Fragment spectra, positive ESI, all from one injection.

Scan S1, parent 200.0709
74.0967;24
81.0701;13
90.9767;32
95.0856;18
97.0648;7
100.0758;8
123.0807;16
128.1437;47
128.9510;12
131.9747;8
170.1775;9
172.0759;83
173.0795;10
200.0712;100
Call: Precursor loses CO to 172.0759. Small ions: 123.0807 C8H11O+. No confident formula. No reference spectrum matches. Retention time: 380 s.

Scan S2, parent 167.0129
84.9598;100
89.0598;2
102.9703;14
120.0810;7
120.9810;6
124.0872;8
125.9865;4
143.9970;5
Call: Likely inorganic or metal-containing ion. Retention time: 353 s.

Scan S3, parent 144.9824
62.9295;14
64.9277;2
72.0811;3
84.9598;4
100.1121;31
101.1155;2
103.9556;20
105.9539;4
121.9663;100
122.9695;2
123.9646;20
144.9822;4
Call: Likely inorganic or metal-containing ion. Retention time: 351 s.

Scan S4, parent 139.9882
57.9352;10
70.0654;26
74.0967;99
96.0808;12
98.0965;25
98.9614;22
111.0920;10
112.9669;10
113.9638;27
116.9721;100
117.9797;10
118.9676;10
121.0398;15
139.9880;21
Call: Likely inorganic or metal-containing ion. Retention time: 363 s.

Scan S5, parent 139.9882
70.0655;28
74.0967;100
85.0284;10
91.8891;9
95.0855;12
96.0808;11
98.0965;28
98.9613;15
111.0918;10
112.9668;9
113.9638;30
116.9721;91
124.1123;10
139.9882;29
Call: Likely inorganic or metal-containing ion. This scan alone may not settle the call. Retention time: 352 s.

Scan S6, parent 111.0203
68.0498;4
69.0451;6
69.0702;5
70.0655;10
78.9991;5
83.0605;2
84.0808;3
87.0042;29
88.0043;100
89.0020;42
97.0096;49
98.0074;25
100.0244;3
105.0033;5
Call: No confident formula. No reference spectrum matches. Retention time: 367 s.

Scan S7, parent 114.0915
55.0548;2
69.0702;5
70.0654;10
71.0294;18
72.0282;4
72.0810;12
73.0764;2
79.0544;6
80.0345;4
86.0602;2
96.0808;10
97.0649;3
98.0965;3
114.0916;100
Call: C6H12NO+; most likely C6H11NO as [M+H]+. No structure assigned. Retention time: 358 s.
Annotated peaks: 114.0916: precursor; 97.0649: C6H9O+ loss of NH3; 96.0808: C6H10N+ loss of H2O; 86.0602: C4H8NO+ loss of C2H4; 79.0544: C6H7+ loss of H2O + NH3; 72.0810: C4H10N+ loss of C2H2O; 70.0654: C4H8N+ loss of C2H4O; 69.0702: C5H9+ loss of CH3NO; 55.0548: C4H7+ loss of C2H5NO

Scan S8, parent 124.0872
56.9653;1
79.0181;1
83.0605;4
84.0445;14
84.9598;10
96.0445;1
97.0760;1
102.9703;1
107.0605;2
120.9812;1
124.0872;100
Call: Ion formula probably C6H10N3+. This spectrum alone may not be enough to confirm it. Retention time: 367 s.

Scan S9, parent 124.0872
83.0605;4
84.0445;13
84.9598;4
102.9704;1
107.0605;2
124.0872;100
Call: Ion formula probably C6H10N3+. Retention time: 377 s.

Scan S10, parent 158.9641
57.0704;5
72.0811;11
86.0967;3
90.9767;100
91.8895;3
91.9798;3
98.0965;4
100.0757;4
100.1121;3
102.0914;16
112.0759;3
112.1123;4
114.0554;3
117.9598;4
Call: No confident formula. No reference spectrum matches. Retention time: 374 s.

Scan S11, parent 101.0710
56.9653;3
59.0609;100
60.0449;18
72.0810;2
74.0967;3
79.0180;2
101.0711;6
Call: C4H9N2O+; most likely C4H8N2O as [M+H]+. No structure assigned. Retention time: 384 s.
Ranked candidates for C4H8N2O [M+H]+: N-(1-aminoethenyl)acetamide, C=C(N)NC(C)=O (19%); N-(methyliminomethyl)acetamide, CN=CNC(C)=O (7%); none of these (74%)
Annotated peaks: 101.0711: precursor; 60.0449: C2H6NO+ loss of C2H3N; 59.0609: C2H7N2+ loss of C2H2O

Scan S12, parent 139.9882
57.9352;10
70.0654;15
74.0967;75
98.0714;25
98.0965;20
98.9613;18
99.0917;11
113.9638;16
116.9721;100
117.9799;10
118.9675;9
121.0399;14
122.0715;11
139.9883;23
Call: Likely inorganic or metal-containing ion. This scan alone may not settle the call. Retention time: 384 s.

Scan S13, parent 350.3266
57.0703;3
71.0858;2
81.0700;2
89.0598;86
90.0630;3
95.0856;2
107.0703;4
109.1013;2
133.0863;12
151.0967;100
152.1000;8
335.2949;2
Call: Tentatively 2-[2-(2-tridecoxyethoxy)ethoxy]ethanol, CCCCCCCCCCCCCOCCOCCOCCO or a related isomer (C19H40O4, [M+NH4]+). Retention time: 379 s.
Ranked candidates for C19H40O4 [M+NH4]+: 2-[2-(2-tridecoxyethoxy)ethoxy]ethanol, CCCCCCCCCCCCCOCCOCCOCCO (50%); 2-[2-(2-tridecan-2-yloxyethoxy)ethoxy]ethanol, CCCCCCCCCCCC(C)OCCOCCOCCO (9%); none of these (41%)
Annotated peaks: 151.0967: C6H15O4+; 107.0703: C4H11O3+

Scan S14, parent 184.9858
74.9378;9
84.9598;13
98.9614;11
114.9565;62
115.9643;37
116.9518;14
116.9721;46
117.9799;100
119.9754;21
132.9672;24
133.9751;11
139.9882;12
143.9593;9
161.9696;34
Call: Likely inorganic or metal-containing ion. Retention time: 364 s.

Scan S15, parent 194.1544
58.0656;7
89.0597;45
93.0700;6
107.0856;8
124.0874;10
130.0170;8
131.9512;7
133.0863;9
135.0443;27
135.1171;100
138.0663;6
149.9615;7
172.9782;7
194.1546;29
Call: Ion formula probably C12H20NO+. This spectrum alone may not be enough to confirm it. Retention time: 369 s.
Annotated peaks: 194.1546: precursor; 135.1171: C10H15+ loss of C2H5NO; 107.0856: C8H11+ loss of C4H9NO; 93.0700: C7H9+; 58.0656: C3H8N+

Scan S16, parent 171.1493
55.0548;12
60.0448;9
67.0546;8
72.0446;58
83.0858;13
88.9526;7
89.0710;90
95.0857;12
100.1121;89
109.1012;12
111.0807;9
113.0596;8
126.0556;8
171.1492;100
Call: C9H19N2O+; most likely C9H18N2O as [M+H]+. No structure assigned. Retention time: 384 s.
Ranked candidates for C9H18N2O [M+H]+: 3-amino-N-cyclohexylpropanamide, NCCC(=O)NC1CCCCC1 (4%); 1-Cyclohexyl-3-ethylurea, CCNC(=O)NC1CCCCC1 (4%); 2-amino-N-cyclohexylpropanamide, CC(N)C(=O)NC1CCCCC1 (3%); none of these (89%)
Annotated peaks: 171.1492: precursor; 111.0807: C7H11O+ loss of C2H8N2; 109.1012: C8H13+ loss of CH6N2O; 100.1121: C6H14N+ loss of C3H5NO; 95.0857: C7H11+ loss of C2H8N2O; 89.0710: C3H9N2O+ loss of C6H10; 83.0858: C6H11+ loss of C3H8N2O; 72.0446: C3H6NO+ loss of C6H13N; 67.0546: C5H7+; 60.0448: C2H6NO+; 55.0548: C4H7+

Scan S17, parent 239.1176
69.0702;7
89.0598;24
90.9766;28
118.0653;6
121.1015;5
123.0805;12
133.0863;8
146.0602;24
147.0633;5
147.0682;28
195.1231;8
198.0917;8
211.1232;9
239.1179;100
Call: C15H15N2O+; most likely C15H14N2O as [M+H]+. No structure assigned. This scan alone may not settle the call. Retention time: 359 s.
Annotated peaks: 239.1179: precursor; 211.1232: C14H15N2+ loss of CO; 198.0917: C13H12NO+ loss of C2H3N; 147.0682: C9H9NO+•; 146.0602: C9H8NO+ loss of C6H7N; 123.0805: C8H11O+; 118.0653: C8H8N+; 69.0702: C5H9+

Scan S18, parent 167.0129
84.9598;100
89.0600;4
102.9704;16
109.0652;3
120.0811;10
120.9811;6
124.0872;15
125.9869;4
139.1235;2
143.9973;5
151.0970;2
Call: Probably not a sample metabolite as such: calcium adduct ion, CaC5H7N2O2+. Retention time: 364 s.

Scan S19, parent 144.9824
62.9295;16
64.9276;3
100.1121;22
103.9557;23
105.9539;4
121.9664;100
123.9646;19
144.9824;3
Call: Likely inorganic or metal-containing ion. Retention time: 380 s.

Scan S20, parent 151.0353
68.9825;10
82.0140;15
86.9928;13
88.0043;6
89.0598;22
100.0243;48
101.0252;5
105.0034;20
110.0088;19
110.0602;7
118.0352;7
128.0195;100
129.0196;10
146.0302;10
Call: Probably not a sample metabolite as such: magnesium adduct ion, MgC5H7N2O2+. Retention time: 358 s.

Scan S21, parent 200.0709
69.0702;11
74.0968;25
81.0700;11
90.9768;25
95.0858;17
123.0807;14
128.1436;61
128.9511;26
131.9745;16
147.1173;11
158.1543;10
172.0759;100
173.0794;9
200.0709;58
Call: Ion formula probably C12H10NO2+. This spectrum alone may not be enough to confirm it. Some main peaks are unassigned, so the spectrum may be mixed. Retention time: 353 s.

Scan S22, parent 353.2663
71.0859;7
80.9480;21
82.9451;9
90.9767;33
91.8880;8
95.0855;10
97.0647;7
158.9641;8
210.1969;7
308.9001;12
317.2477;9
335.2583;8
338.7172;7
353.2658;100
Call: Small ions: 97.0647 C6H9O+, 95.0855 C7H11+, 71.0859 C5H11+. No confident formula. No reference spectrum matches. Retention time: 354 s.

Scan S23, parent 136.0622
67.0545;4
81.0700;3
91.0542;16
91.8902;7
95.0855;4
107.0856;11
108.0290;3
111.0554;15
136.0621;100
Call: Small ions: 91.0542 C7H7+, 67.0545 C5H7+. Possible markers: 91.0542 (benzyl or tropylium). No confident formula. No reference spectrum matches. Retention time: 353 s.

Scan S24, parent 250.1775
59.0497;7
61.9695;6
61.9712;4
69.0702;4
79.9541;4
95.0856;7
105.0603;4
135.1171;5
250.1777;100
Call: C13H25NNaO2+; most likely C13H25NO2 as [M+Na]+. No structure assigned. Another ion of the same compound would help confirm this. Retention time: 355 s.
Annotated peaks: 250.1777: precursor; 135.1171: C10H15+; 95.0856: C7H11+; 69.0702: C5H9+; 59.0497: C3H7O+

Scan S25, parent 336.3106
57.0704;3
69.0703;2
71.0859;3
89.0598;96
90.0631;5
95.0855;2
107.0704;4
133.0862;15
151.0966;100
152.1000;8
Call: Likely Triethylene Glycol Monododecyl Ether, CCCCCCCCCCCCOCCOCCOCCO or a close isomer (C18H38O4, [M+NH4]+). Likely class: Organooxygen compounds. Retention time: 359 s.
Ranked candidates for C18H38O4 [M+NH4]+: Triethylene Glycol Monododecyl Ether, CCCCCCCCCCCCOCCOCCOCCO (78%); 2-[2-(2-dodecan-2-yloxyethoxy)ethoxy]ethanol, CCCCCCCCCCC(C)OCCOCCOCCO (5%); 2-[2-(2-dodecan-3-yloxyethoxy)ethoxy]ethanol, CCCCCCCCCC(CC)OCCOCCOCCO (4%); none of these (13%)
Annotated peaks: 151.0966: C6H15O4+

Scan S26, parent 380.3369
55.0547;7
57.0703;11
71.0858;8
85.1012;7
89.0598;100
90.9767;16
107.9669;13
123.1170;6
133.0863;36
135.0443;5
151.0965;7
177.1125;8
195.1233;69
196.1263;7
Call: Tentatively 3,6,9,12-Tetraoxatetracosan-1-ol, CCCCCCCCCCCCOCCOCCOCCOCCO or a related isomer (C20H42O5, [M+NH4]+). Likely class: Organooxygen compounds. Retention time: 368 s.
Ranked candidates for C20H42O5 [M+NH4]+: 3,6,9,12-Tetraoxatetracosan-1-ol, CCCCCCCCCCCCOCCOCCOCCOCCO (68%); 2-[2-[2-(2-dodecan-2-yloxyethoxy)ethoxy]ethoxy]ethanol, CCCCCCCCCCC(C)OCCOCCOCCOCCO (9%); 2-[2-[2-(2-dodecan-3-yloxyethoxy)ethoxy]ethoxy]ethanol, CCCCCCCCCC(CC)OCCOCCOCCOCCO (6%); none of these (17%)
Annotated peaks: 195.1233: C8H19O5+; 151.0965: C6H15O4+; 123.1170: C9H15+; 85.1012: C6H13+; 71.0858: C5H11+; 57.0703: C4H9+; 55.0547: C4H7+

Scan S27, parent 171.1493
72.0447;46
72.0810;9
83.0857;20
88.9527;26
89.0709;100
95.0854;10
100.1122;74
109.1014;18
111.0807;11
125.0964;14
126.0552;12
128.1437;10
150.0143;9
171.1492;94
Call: C9H19N2O+; most likely C9H18N2O as [M+H]+. No structure assigned. Retention time: 360 s.
Ranked candidates for C9H18N2O [M+H]+: 3-amino-N-cyclohexylpropanamide, NCCC(=O)NC1CCCCC1 (4%); 1-Cyclohexyl-3-ethylurea, CCNC(=O)NC1CCCCC1 (4%); 2-amino-N-cyclohexylpropanamide, CC(N)C(=O)NC1CCCCC1 (3%); none of these (89%)
Annotated peaks: 171.1492: precursor; 128.1437: C8H18N+ loss of HNCO; 125.0964: C8H13O+ loss of CH6N2; 111.0807: C7H11O+ loss of C2H8N2; 109.1014: C8H13+ loss of CH6N2O; 100.1122: C6H14N+ loss of C3H5NO; 95.0854: C7H11+ loss of C2H8N2O; 89.0709: C3H9N2O+ loss of C6H10; 83.0857: C6H11+ loss of C3H8N2O; 72.0810: C4H10N+ loss of C5H9NO; 72.0447: C3H6NO+ loss of C6H13N

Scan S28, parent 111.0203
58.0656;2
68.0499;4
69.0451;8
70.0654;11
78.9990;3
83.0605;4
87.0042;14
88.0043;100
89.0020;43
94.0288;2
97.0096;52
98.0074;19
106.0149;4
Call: No confident formula. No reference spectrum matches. Retention time: 378 s.

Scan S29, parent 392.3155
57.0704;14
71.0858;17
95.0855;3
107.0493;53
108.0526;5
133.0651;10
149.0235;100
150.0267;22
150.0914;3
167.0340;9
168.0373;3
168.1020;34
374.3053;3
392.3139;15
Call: Ion formula probably C24H42NO3+. This scan alone may not settle the call. Retention time: 356 s.
Annotated peaks: 392.3139: precursor; 168.1020: C9H14NO2+; 149.0235: C8H5O3+; 133.0651: C9H9O+; 107.0493: C7H7O+; 71.0858: C5H11+; 57.0704: C4H9+

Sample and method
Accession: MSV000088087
